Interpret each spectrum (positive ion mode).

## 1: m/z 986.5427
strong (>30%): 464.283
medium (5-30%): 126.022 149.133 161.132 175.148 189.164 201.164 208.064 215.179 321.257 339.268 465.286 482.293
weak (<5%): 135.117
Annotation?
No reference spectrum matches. Formula: undetermined. Small ions: 161.132 C12H17+, 149.133 C11H17+. RT 4.1 min.

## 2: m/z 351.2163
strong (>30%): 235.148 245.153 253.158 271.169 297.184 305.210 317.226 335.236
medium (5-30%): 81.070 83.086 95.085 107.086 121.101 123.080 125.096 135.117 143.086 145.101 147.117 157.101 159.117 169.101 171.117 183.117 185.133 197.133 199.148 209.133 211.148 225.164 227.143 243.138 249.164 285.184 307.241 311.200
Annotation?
Reads as calcium adduct ion (CaC18H35N2S+). RT 4.1 min.

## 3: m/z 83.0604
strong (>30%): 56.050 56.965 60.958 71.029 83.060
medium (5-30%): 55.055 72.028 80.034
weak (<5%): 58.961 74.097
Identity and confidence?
The ion is C4H7N2+. This scan alone may not settle the call. RT 4.2 min.

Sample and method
Species: Mus musculus
Instrument: Q-Exactive
Study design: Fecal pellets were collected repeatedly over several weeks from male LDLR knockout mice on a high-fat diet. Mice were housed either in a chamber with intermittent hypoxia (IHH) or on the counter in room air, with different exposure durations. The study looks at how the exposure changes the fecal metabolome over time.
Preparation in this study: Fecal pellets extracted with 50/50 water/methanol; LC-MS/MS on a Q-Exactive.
Setting: On counter
Time: collection 9
Treatment: room air control
Latitude and longitude as deposited: 32.84 N, 117.26 W
Extract: 50/50 water/methanol
Material: feces
Genotype: LDLR knockout
Medium: high-fat diet
Cage: 7
Dose: 6 weeks
Data set: Mouse Fecal Metabolites
Repository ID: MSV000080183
